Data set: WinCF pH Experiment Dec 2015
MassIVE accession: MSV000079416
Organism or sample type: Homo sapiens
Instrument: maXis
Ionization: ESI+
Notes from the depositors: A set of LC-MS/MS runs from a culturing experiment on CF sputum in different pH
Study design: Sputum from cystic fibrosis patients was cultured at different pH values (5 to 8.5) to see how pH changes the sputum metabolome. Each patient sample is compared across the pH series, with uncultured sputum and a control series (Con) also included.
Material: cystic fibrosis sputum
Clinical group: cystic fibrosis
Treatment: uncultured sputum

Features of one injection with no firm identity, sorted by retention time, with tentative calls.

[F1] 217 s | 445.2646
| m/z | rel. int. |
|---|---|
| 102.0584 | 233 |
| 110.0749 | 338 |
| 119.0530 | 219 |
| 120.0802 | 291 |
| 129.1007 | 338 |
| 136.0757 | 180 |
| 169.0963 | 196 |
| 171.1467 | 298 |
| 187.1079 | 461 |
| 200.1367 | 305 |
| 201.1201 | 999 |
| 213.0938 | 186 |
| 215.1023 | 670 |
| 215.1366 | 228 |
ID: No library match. Formula: undetermined. Small ions: 136.0757 C8H10NO+, 120.0802 C8H10N+. Possible markers: 136.0757 (tyrosine immonium), 120.0802 (phenylalanine immonium).

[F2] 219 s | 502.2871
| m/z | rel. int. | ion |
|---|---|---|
| 120.0815 | 195 | C8H10N+ |
| 132.1008 | 232 | C6H14NO2+ |
| 143.1179 | 348 | C7H15N2O+ |
| 171.1133 | 651 | C8H15N2O2+ |
| 172.0691 | 440 |  |
| 197.1225 | 185 | C5H17N4O4+ |
| 201.0856 | 999 | C8H13N2O4+ |
| 215.1374 | 402 | C10H19N2O3+ |
| 216.1414 | 209 |  |
| 219.0958 | 190 | C8H15N2O5+ |
| 229.1532 | 257 | C11H21N2O3+ |
| 243.1334 | 415 | C11H19N2O4+ |
| 244.1373 | 335 |  |
| 284.1969 | 217 | C14H26N3O3+ |
ID: Tentative composition C22H40N5O8+. The call may need more than this one scan.

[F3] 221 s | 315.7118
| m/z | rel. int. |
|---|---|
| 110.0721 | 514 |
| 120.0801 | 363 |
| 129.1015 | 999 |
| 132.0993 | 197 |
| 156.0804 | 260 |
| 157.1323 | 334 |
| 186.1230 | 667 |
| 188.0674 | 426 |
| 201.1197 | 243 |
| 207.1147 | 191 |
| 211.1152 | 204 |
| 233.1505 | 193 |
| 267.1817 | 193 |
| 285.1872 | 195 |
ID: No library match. Formula: undetermined.

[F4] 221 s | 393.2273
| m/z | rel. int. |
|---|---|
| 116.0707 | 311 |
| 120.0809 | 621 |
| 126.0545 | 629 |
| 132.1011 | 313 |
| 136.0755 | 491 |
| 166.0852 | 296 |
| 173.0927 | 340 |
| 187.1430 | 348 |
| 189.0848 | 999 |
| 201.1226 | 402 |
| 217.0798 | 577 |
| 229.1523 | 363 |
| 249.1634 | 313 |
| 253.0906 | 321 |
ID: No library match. Formula: undetermined. Small ions: 120.0809 C8H10N+, 116.0707 C5H10NO2+. Possible markers: 120.0809 (phenylalanine immonium).

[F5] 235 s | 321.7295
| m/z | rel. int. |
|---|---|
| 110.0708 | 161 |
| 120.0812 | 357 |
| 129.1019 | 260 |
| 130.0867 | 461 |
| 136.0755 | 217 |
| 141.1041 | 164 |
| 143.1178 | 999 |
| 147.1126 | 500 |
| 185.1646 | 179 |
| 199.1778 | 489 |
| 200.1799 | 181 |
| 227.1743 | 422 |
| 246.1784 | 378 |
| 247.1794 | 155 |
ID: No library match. Formula: undetermined. Small ions: 120.0812 C8H10N+. Possible markers: 120.0812 (phenylalanine immonium).

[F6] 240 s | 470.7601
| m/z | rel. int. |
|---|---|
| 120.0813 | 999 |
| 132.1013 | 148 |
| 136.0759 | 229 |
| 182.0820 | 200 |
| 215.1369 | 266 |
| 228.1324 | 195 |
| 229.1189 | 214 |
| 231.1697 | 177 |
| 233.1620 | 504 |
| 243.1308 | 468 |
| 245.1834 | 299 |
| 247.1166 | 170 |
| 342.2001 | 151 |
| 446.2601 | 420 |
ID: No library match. Formula: undetermined. Small ions: 136.0759 C8H10NO+, 120.0813 C8H10N+. Possible markers: 136.0759 (tyrosine immonium), 120.0813 (phenylalanine immonium).

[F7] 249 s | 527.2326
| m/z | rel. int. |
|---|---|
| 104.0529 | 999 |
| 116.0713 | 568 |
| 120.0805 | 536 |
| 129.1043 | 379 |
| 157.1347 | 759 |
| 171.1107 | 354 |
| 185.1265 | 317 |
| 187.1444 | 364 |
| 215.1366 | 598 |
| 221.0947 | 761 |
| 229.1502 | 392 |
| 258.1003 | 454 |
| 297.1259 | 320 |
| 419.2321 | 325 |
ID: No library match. Formula: undetermined. Small ions: 120.0805 C8H10N+, 116.0713 C5H10NO2+. Possible markers: 120.0805 (phenylalanine immonium).

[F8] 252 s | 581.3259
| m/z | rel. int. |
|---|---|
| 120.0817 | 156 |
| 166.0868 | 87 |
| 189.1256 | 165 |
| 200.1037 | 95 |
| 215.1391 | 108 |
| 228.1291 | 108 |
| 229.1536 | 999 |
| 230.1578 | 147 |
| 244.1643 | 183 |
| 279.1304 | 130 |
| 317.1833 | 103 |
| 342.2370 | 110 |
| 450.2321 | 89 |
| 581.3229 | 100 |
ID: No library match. Formula: undetermined. Small ions: 166.0868 C9H12NO2+.

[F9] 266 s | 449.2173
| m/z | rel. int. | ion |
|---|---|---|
| 110.0732 | 230 |  |
| 119.0866 | 199 |  |
| 120.0795 | 312 | C8H10N+ |
| 129.1026 | 422 | C6H13N2O+ |
| 130.0683 | 383 |  |
| 132.0788 | 221 |  |
| 143.1194 | 240 |  |
| 159.0904 | 999 | C10H11N2+ |
| 166.0823 | 343 | C4H12N3O4+ |
| 170.0591 | 927 | C11H8NO+ |
| 184.1125 | 182 | C13H14N+ |
| 263.1353 | 465 |  |
| 264.1359 | 250 |  |
| 363.2426 | 213 |  |
ID: Tentative composition C25H29N4O4+.
Structure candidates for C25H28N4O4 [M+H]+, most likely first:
  NC(Cc1c[nH]c2ccccc12)C(=O)N1CCC(C(=O)NC(C(=O)O)c2ccccc2)CC1, p=38%
  none of these, p=62%

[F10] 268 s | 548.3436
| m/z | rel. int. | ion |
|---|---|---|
| 102.0523 | 220 |  |
| 104.0529 | 301 |  |
| 120.0794 | 317 | C8H10N+ |
| 129.1023 | 238 | C6H13N2O+ |
| 136.0741 | 502 |  |
| 143.1158 | 334 |  |
| 156.0806 | 215 | C11H10N+ |
| 159.0905 | 337 | C10H11N2+ |
| 185.1635 | 772 | C10H21N2O+ |
| 213.1570 | 422 |  |
| 214.1636 | 224 |  |
| 229.1518 | 447 |  |
| 270.1794 | 999 | C13H24N3O3+ |
| 355.2695 | 339 | C18H35N4O3+ |
ID: C28H46N5O6+; most likely C28H45N5O6 as [M+H]+. No structure assigned. Likely class: Polypeptides. This scan alone may not settle the call.

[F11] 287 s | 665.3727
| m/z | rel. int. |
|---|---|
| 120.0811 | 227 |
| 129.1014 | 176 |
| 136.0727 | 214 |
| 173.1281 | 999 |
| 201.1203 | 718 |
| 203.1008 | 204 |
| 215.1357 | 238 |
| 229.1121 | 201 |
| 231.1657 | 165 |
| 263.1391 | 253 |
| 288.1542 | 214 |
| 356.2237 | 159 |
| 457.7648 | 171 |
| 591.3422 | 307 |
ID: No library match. Formula: undetermined. Small ions: 120.0811 C8H10N+. Possible markers: 120.0811 (phenylalanine immonium).

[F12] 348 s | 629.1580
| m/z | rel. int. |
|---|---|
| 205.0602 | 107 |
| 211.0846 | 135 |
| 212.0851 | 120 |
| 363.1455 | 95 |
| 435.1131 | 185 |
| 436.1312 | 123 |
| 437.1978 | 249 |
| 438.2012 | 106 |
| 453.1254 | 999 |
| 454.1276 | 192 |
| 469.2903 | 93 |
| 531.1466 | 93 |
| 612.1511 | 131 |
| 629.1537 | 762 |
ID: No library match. Formula: undetermined. Neutral losses: C6H8O6 to 453.1254.

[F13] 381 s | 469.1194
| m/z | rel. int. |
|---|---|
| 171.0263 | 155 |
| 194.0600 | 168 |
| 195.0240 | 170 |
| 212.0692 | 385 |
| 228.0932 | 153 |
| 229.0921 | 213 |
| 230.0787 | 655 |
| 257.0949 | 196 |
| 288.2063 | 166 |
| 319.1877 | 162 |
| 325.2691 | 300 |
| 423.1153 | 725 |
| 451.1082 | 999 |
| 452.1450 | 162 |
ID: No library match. Candidate ion formulas, none certain: C21H22N2NaO9+ (71% of fragment height). If right, neutral C21H22N2O9, [M+Na]+. Under C21H22N2NaO9+: main product ions: 451.1082 C21H20N2NaO8+, 423.1153 C20H20N2NaO7+, 257.0949 C19H13O+, 212.0692 C13H10NO2+, 195.0240 C4H7N2O7+, 194.0600 C13H8NO+, 171.0263 C5H8NaO5+. Neutral losses: H2O to 451.1082, CH2O2 to 423.1153.

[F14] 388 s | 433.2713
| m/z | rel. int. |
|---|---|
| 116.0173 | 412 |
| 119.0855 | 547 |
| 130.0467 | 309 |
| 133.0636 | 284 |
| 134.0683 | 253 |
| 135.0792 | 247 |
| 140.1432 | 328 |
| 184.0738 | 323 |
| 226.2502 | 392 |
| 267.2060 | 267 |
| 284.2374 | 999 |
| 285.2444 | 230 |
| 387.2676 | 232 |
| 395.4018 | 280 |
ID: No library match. Formula: undetermined. Neutral losses: CH2O2 to 387.2676. Small ions: 140.1432 C9H18N+, 119.0855 C9H11+.

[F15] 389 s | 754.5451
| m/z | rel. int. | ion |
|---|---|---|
| 147.1125 | 66 | C6H15N2O2+ |
| 184.0725 | 999 |  |
| 187.1401 | 72 |  |
| 203.1782 | 76 | C15H23+ |
| 281.2846 | 91 | C19H37O+ |
| 313.2737 | 90 |  |
| 339.2749 | 79 | C16H40N2O3P+ |
| 361.2704 | 403 |  |
| 362.2775 | 109 | C21H36N3O2+ |
| 382.2710 | 72 |  |
| 392.2923 | 81 |  |
| 495.3542 | 98 | C24H52N2O6P+ |
| 611.5484 | 157 |  |
| 754.5440 | 275 | precursor |
ID: Tentatively the lipid SM 36:6;O3 (C41H73N2O7P, [M+NH4]+).

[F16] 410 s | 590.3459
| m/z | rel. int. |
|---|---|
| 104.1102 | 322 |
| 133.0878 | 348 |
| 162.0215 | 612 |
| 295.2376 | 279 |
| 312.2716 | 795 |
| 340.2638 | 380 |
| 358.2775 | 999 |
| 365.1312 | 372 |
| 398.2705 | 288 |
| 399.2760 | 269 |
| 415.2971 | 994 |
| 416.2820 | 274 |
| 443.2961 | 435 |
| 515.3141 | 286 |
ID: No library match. Formula: undetermined. Neutral losses: C2H5NO2 to 515.3141.

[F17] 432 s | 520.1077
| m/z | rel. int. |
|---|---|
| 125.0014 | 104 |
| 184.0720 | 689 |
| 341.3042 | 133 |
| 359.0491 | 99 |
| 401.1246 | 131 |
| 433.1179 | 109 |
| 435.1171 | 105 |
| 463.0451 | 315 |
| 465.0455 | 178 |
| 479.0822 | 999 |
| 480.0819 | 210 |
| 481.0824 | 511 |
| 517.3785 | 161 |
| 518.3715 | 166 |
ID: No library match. Formula: undetermined.

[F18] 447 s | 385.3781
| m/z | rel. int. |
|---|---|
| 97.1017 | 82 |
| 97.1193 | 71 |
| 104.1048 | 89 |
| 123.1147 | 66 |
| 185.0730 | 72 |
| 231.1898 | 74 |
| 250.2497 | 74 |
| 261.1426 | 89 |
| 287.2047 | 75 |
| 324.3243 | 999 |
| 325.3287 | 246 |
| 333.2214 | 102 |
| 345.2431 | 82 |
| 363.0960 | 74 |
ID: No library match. Formula: undetermined. Small ions: 97.1017 C7H13+.

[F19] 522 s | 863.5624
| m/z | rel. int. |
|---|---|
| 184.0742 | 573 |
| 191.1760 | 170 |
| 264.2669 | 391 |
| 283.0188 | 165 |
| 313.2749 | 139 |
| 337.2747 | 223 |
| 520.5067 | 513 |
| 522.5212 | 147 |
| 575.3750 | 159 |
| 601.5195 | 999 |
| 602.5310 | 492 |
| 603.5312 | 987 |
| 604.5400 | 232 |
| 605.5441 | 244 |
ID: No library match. Formula: undetermined.

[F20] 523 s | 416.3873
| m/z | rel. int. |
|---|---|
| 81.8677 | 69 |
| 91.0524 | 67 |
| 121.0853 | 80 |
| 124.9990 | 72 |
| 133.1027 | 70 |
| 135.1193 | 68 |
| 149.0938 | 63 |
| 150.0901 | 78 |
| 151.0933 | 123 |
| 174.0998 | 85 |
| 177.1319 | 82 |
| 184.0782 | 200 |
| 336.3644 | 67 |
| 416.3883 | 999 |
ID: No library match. Formula: undetermined. Small ions: 121.0853 C5H13O3+.

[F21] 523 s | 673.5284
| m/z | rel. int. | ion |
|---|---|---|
| 109.0648 | 92 | C7H9O+ |
| 149.1351 | 77 |  |
| 184.0722 | 999 |  |
| 184.9929 | 79 |  |
| 185.0758 | 154 |  |
| 213.0793 | 86 |  |
| 286.2994 | 77 |  |
| 311.2626 | 102 |  |
| 329.2204 | 97 |  |
| 336.2587 | 80 |  |
| 389.8763 | 76 |  |
| 535.5109 | 77 |  |
| 670.3370 | 106 |  |
| 670.6124 | 91 |  |
ID: Tentatively the lipid SM 32:2;O2 (C37H73N2O6P, [M+H]+). This scan alone may not settle the call.

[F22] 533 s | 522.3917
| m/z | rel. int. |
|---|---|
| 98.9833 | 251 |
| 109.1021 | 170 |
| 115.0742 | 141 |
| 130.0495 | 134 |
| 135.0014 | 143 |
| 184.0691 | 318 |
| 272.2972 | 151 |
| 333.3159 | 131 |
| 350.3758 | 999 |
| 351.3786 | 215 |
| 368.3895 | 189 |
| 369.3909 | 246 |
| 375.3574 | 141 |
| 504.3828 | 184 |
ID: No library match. Formula: undetermined. Neutral losses: H2O to 504.3828. Small ions: 130.0495 C5H8NO3+.

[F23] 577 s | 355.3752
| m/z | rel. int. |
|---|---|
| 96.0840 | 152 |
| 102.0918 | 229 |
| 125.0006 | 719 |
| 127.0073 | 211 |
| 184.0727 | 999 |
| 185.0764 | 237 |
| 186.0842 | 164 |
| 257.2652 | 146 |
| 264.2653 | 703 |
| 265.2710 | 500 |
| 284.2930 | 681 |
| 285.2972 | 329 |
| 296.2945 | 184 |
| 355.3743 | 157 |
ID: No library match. Formula: undetermined. Small ions: 102.0918 C5H12NO+.

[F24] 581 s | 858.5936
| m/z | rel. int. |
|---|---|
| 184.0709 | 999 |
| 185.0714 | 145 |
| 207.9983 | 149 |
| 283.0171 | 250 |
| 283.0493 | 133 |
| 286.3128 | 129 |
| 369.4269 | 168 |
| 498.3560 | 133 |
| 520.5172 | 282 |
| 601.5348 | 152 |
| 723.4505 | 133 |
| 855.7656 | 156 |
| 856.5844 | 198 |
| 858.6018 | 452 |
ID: Tentative composition C50H85NO8P+.

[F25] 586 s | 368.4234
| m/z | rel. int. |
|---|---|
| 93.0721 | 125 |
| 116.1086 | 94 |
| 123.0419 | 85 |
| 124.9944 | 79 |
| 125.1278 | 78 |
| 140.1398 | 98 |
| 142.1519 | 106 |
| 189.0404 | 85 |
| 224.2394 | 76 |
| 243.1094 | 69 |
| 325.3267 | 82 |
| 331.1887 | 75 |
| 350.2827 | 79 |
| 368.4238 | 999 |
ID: Tentative composition C25H54N+.

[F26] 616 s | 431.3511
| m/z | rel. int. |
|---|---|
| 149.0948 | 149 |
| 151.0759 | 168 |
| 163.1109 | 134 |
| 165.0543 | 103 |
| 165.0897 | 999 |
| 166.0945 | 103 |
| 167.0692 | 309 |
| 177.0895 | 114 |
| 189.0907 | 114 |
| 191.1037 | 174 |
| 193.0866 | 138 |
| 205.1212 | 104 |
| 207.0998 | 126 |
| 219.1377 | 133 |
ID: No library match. Candidate ion formulas, none certain: C28H47O3+ (83% of fragment height); C25H51O3S+ (83% of fragment height). Under C28H47O3+: main product ions: 219.1377 C14H19O2+, 207.0998 C12H15O3+, 205.1212 C13H17O2+, 193.0866 C11H13O3+, 189.0907 C12H13O2+, 177.0895 C11H13O2+, 167.0692 C9H11O3+, 165.0897 C10H13O2+, 165.0543 C9H9O3+, 163.1109 C11H15O+, 151.0759 C9H11O2+, 149.0948 C10H13O+.

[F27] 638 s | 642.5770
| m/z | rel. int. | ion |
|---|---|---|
| 147.1172 | 140 | C11H15+ |
| 164.1147 | 117 |  |
| 166.0974 | 229 | C10H14O2+• |
| 195.0991 | 134 |  |
| 254.2467 | 142 | C16H32NO+ |
| 262.2514 | 444 | C18H32N+ |
| 264.2687 | 999 | C18H34N+ |
| 282.2789 | 217 | C18H36NO+ |
| 297.3009 | 125 |  |
| 311.2922 | 140 | C20H39O2+ |
| 480.5186 | 127 |  |
| 628.6082 | 173 |  |
| 640.5804 | 342 |  |
| 642.5814 | 736 | precursor |
ID: Tentatively the lipid Cer 42:5;O2 (C42H75NO3, [M+H]+).

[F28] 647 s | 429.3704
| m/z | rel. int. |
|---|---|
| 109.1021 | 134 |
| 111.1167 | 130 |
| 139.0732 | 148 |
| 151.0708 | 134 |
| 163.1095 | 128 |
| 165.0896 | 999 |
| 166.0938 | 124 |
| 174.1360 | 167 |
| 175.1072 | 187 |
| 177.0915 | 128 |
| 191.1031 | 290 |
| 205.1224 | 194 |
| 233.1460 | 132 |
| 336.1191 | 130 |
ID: Composition C29H49O2+; not identified further.

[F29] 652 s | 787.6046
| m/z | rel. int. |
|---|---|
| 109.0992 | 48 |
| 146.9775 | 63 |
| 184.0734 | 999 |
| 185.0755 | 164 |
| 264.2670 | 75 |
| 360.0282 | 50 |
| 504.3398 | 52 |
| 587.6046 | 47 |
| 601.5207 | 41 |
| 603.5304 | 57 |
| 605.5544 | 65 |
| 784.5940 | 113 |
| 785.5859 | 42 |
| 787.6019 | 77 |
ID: Tentative composition C44H85NO8P+. The selected precursor is its M+1 isotope peak.
